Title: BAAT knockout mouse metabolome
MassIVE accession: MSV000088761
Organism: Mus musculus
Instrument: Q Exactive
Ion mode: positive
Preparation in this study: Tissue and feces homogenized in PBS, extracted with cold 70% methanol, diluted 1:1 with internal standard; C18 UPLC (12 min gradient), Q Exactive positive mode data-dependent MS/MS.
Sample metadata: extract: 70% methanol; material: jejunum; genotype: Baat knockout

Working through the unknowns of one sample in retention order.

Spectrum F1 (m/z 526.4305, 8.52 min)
89.0596 100
133.0858 60
341.3045 58
88.0392 50
327.2008 49 C14H31O8+
57.0701 29 C4H9+
155.0100 23
98.9842 22
106.0498 20
177.1113 17
71.0854 16 C5H11+
95.0854 12 C7H11+
60.0445 9
421.2710 8
-> Best ion formula, uncertain: C27H60NO8+.

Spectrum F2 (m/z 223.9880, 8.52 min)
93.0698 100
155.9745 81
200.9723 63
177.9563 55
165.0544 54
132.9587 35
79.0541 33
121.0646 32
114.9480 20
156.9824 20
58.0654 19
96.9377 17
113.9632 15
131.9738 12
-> Likely inorganic or metal-containing ion.

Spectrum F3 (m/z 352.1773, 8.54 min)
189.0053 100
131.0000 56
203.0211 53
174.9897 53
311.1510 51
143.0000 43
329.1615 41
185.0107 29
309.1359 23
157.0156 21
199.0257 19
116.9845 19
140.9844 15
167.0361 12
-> Likely metal adduct ion.

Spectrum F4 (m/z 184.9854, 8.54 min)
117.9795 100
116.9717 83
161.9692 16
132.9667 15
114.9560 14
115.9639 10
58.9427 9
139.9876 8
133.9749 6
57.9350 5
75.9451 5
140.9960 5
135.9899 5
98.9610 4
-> Likely inorganic or metal-containing ion.

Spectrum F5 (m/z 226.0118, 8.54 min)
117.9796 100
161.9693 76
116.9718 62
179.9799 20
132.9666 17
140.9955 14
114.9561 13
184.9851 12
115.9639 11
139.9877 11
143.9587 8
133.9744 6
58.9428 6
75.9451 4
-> Likely inorganic or metal-containing ion.

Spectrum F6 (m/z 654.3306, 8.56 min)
637.3040 100 C33H51O8P2+ loss of NH3
581.2410 55 C29H43O8P2+ loss of C4H11N
83.0490 44 C5H7O+
57.0700 37 C4H9+
337.0228 35 C11H15O8P2+
147.1166 31 C11H15+
393.0846 14 C15H23O8P2+
525.1799 13 C25H35O8P2+
469.1176 7 C21H27O8P2+
141.0699 7 C11H9+
239.0465 6 C11H12O4P+
175.0152 6 C6H8O4P+
55.0544 4 C4H7+
91.0644 4
-> [M+NH4]+ of C33H50O8P2; best candidate, uncertain: CC(C)(C)c1ccc(OP2(=O)OCC3(CO2)COP(=O)(Oc2ccc(C(C)(C)C)cc2C(C)(C)C)OC3)c(C(C)(C)C)c1.
Ranked candidates for C33H50O8P2 [M+NH4]+: CC(C)(C)c1ccc(OP2(=O)OCC3(CO2)COP(=O)(Oc2ccc(C(C)(C)C)cc2C(C)(C)C)OC3)c(C(C)(C)C)c1, p=0.51; other, p=0.49

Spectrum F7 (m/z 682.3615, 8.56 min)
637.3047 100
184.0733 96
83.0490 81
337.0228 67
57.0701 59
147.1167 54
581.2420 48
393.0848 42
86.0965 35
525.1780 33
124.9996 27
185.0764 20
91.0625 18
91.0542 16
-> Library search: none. No confident formula. Precursor loses C2H7N to 637.3047. Small ions: 147.1167 C11H15+, 91.0542 C7H7+, 86.0965 C5H12N+, 83.0490 C5H7O+, 57.0701 C4H9+.

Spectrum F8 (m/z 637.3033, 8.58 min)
581.2426 100 C29H43O8P2+ loss of C4H8
637.3065 47 C33H51O8P2+ precursor
57.0701 27 C4H9+
337.0227 23 C11H15O8P2+
83.0490 23 C5H7O+
525.1808 20 C25H35O8P2+
147.1164 16 C11H15+
105.0693 6 C8H9+
184.0726 5
524.9482 5
57.0725 5
91.0540 4 C7H7+
69.8872 4
-> Best ion formula, uncertain: C33H51O8P2+.
Ranked candidates for C33H50O8P2 [M+H]+: CC(C)(C)c1ccc(OP2(=O)OCC3(CO2)COP(=O)(Oc2ccc(C(C)(C)C)cc2C(C)(C)C)OC3)c(C(C)(C)C)c1, p=0.49; other, p=0.51

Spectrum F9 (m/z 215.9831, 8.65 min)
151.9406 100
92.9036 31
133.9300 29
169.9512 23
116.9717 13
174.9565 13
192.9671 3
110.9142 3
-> Likely inorganic or metal-containing ion.

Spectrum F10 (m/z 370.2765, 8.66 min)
370.2767 100 C21H40NO2S+ precursor
95.0852 19 C7H11+
81.0698 18 C6H9+
67.0542 17 C5H7+
55.0545 14 C4H7+
69.0698 11 C5H9+
266.2831 11 C18H36N+
87.0262 10 C4H7S+
58.9951 9 C2H3S+
109.1011 8 C8H13+
76.0215 7 C2H6NS+
324.2726 7 C20H38NS+ loss of CH2O2
86.9899 6 C3H3OS+
83.0852 6 C6H11+
-> Best ion formula, uncertain: C21H40NO2S+.
Ranked candidates for C21H39NO2S [M+H]+: CCCCCCCCC=CCCCCCCCC1NC(C(=O)O)CS1 (in silico), p=0.16; other, p=0.84

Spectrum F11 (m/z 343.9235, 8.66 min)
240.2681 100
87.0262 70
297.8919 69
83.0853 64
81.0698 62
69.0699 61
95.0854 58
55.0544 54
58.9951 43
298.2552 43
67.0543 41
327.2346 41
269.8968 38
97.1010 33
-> Likely inorganic or metal-containing ion. This scan alone may not settle the call.

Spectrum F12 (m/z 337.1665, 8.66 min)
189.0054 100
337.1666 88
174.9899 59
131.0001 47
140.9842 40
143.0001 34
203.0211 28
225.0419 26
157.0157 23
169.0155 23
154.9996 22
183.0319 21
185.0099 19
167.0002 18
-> Likely metal adduct ion.

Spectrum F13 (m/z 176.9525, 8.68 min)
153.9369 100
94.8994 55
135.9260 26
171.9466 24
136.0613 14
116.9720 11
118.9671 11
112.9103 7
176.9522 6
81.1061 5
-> Likely inorganic or metal-containing ion.

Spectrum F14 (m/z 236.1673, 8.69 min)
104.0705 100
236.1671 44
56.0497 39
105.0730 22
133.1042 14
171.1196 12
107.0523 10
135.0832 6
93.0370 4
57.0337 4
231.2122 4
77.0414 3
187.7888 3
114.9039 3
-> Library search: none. Tentative formulas, best first: C11H26NO2S+ (86% of fragment height). If right, neutral C11H25NO2S, [M+H]+. Under C11H26NO2S+: main product ions: 171.1196 C10H19S+, 135.0832 C6H15OS+, 133.1042 C7H17S+, 107.0523 C4H11OS+, 104.0705 C4H10NO2+, 93.0370 C3H9OS+, 56.0497 C3H6N+.

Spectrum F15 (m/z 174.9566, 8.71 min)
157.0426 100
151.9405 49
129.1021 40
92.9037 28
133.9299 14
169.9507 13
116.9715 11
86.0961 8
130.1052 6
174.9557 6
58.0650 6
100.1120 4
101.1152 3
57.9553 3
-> Likely inorganic or metal-containing ion.
